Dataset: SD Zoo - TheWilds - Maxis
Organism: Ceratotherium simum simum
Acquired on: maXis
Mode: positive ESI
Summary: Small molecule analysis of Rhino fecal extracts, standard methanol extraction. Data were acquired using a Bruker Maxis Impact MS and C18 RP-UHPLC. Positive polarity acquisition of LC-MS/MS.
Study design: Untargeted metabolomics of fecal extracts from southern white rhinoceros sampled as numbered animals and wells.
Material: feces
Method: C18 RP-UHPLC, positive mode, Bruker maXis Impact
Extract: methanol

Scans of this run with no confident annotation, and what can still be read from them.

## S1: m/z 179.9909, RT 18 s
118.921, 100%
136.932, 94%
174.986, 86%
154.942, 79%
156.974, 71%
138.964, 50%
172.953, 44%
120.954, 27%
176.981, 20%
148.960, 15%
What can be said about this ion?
Reads as inorganic or metal-containing ion. Confidence 0.80.

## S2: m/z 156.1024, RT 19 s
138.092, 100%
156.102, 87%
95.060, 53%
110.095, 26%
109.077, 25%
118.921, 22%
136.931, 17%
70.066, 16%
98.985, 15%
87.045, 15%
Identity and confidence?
Composition C8H14NO2+; not identified further. This scan alone may not settle the call.

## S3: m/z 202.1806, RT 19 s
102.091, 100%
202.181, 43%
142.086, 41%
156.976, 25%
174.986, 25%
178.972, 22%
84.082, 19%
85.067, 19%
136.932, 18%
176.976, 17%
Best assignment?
C11H24NO2+; most likely C11H23NO2 as [M+H]+. No structure assigned. Some main peaks are unassigned, so the spectrum may be mixed.

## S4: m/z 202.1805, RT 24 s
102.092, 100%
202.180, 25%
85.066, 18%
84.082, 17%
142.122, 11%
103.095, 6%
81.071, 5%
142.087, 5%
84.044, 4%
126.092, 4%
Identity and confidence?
Likely 4-Hydroxy-1-(2-hydroxyethyl)-2,2,6,6-tetramethylpiperidine, CC1(C)CC(O)CC(C)(C)N1CCO (C11H23NO2, [M+H]+). Confidence 0.74.
Annotated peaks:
  81.071 C6H9+ (loss of C5H15NO2)
  84.044 C4H6NO+ (loss of C7H18O)
  84.082 C5H10N+ tetrahydropyridinium (piperidine type)
  85.066 C5H9O+ (loss of C6H15NO)
  102.092 C5H12NO+ (loss of C6H12O)
  202.180 C11H24NO2+ (precursor)
Candidates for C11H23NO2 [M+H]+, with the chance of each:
  4-Hydroxy-1-(2-hydroxyethyl)-2,2,6,6-tetramethylpiperidine, CC1(C)CC(O)CC(C)(C)N1CCO 74%
  1-hydroxy-2,2,6-trimethyl-6-propylpiperidin-4-ol, CCCC1(C)CC(O)CC(C)(C)N1O 3%
  other 23%

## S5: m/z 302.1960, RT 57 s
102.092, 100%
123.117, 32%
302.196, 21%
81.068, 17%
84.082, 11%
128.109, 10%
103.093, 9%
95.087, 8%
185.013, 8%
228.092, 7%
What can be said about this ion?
Tentative composition C15H28NO5+. This scan alone may not settle the call. Confidence 0.80.
Annotated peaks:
  95.087 C7H11+
  102.092 C5H12NO+
  123.117 C9H15+ (loss of C6H13NO5)
  302.196 C15H28NO5+ (precursor)

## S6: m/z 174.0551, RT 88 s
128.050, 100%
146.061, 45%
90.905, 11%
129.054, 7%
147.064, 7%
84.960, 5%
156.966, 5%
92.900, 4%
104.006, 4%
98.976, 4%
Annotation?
C10H8NO2+; most likely C10H7NO2 as [M+H]+. No structure assigned. This scan alone may not settle the call. Confidence 0.92.
Annotated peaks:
  128.050 C9H6N+ (loss of CH2O2)
  146.061 C9H8NO+ (loss of CO)
Candidates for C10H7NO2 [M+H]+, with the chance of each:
  2-quinolinecarboxylic acid, O=C(O)c1ccc2ccccc2n1 42%
  other 58%

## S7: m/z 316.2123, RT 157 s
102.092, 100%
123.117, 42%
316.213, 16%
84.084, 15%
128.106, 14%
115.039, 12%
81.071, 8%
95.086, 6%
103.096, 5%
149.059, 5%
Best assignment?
C16H30NO5+; most likely C16H29NO5 as [M+H]+. No structure assigned. Confidence 0.88.
Annotated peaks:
  81.071 C6H9+
  95.086 C7H11+
  102.092 C5H12NO+
  115.039 C5H7O3+
  123.117 C9H15+ (loss of C7H15NO5)
  149.059 C9H9O2+ (loss of C7H21NO3)
  316.213 C16H30NO5+ (precursor)
Candidates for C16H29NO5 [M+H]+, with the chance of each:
  COC(=O)CCC(=O)OCCN1C(C)(C)CC(O)CC1(C)C 11%
  CC1(C)CC(OC(=O)CCCC(=O)O)CC(C)(C)N1CCO (in silico) 3%
  COC(=O)CCC(=O)OC1CC(C)(C)N(CCO)C(C)(C)C1 (in silico) 3%
  other 83%

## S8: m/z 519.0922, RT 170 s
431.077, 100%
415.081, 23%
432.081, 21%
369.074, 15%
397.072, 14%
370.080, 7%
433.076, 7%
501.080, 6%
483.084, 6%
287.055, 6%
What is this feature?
C27H19O11+; most likely C27H18O11 as [M+H]+. No structure assigned. Confidence 0.81.
Annotated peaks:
  287.055 C15H11O6+
  397.072 C24H13O6+ (loss of C3H6O5)
  415.081 C24H15O7+ (loss of C3H4O4)
  431.077 C24H15O8+ (loss of C3H4O3)
  501.080 C27H17O10+ (loss of H2O)

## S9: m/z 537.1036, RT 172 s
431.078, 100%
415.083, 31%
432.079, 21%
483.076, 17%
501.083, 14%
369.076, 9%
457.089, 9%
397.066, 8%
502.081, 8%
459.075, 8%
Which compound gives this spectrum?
Tentative composition C27H21O12+. This ion alone may not settle the call. Confidence 0.74.
Annotated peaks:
  369.076 C23H13O5+ (loss of C4H8O7)
  415.083 C24H15O7+ (loss of C3H6O5)
  431.078 C24H15O8+ (loss of C3H6O4)
  459.075 C25H15O9+ (loss of C2H6O3)
  501.083 C27H17O10+ (loss of 2 H2O)

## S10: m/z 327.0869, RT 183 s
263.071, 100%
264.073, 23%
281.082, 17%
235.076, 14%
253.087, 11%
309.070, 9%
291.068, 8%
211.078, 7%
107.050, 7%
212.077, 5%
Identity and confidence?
C18H15O6+; most likely C18H14O6 as [M+H]+. No structure assigned. Confidence 0.82.
Annotated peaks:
  107.050 C7H7O+
  235.076 C16H11O2+ (loss of C2H4O4)
  253.087 C16H13O3+ (loss of C2H2O3)
  263.071 C17H11O3+ (loss of CH2O2 + H2O)
  281.082 C17H13O4+ (loss of CH2O2)
  291.068 C18H11O4+ (loss of 2 H2O)

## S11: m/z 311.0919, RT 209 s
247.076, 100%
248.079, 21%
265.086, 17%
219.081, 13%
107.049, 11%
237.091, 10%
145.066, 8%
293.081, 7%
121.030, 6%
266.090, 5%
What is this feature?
C18H15O5+; most likely C18H14O5 as [M+H]+. No structure assigned. Confidence 0.88.
Annotated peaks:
  107.049 C7H7O+
  121.030 C7H5O2+ (loss of C11H10O3)
  145.066 C10H9O+ (loss of C8H6O4)
  219.081 C16H11O+ (loss of C2H4O4)
  237.091 C16H13O2+ (loss of C2H2O3)
  247.076 C17H11O2+ (loss of CH2O2 + H2O)
  265.086 C17H13O3+ (loss of CH2O2)
  293.081 C18H13O4+ (loss of H2O)

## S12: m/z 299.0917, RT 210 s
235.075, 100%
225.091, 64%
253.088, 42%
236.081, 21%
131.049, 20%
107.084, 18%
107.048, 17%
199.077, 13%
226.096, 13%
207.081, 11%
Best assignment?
C17H15O5+; most likely C17H14O5 as [M+H]+. No structure assigned. Confidence 0.87.
Annotated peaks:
  107.048 C7H7O+ (loss of C10H8O4)
  131.049 C9H7O+ (loss of C8H8O4)
  199.077 C13H11O2+ (loss of C4H4O3)
  207.081 C15H11O+ (loss of C2H4O4)
  225.091 C15H13O2+ (loss of C2H2O3)
  235.075 C16H11O2+ (loss of CH2O2 + H2O)
  253.088 C16H13O3+ (loss of CH2O2)
Candidates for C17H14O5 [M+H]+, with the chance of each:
  O=C1OC(Cc2ccc(O)cc2)C(c2ccc(O)cc2)=C1O 6%
  O=C1OCC(Cc2cc(O)cc(O)c2)=C1c1ccc(O)cc1 4%
  other 90%

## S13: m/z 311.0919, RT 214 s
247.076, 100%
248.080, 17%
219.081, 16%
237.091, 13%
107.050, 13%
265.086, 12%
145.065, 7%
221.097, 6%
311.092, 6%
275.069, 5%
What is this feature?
C18H15O5+; most likely C18H14O5 as [M+H]+. No structure assigned. Confidence 0.88.
Annotated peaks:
  107.050 C7H7O+
  145.065 C10H9O+ (loss of C8H6O4)
  219.081 C16H11O+ (loss of C2H4O4)
  221.097 C16H13O+ (loss of C2H2O4)
  237.091 C16H13O2+ (loss of C2H2O3)
  247.076 C17H11O2+ (loss of CH2O2 + H2O)
  265.086 C17H13O3+ (loss of CH2O2)
  275.069 C18H11O3+ (loss of 2 H2O)
  311.092 C18H15O5+ (precursor)

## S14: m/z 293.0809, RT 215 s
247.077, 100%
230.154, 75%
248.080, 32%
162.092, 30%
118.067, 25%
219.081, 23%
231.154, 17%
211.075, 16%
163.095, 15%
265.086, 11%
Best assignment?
Composition C18H13O4+; not identified further. This scan alone may not settle the call.

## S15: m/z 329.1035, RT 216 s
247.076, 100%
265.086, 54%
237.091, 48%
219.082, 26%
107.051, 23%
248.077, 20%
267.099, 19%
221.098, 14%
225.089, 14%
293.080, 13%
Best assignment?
C18H17O6+; most likely C18H16O6 as [M+H]+. No structure assigned. This scan alone may not settle the call. Confidence 0.79.
Annotated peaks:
  219.082 C16H11O+ (loss of C2H6O5)
  221.098 C16H13O+ (loss of C2H4O5)
  237.091 C16H13O2+ (loss of C2H4O4)
  247.076 C17H11O2+ (loss of CH6O4)
  265.086 C17H13O3+ (loss of CH2O2 + H2O)
  293.080 C18H13O4+ (loss of 2 H2O)
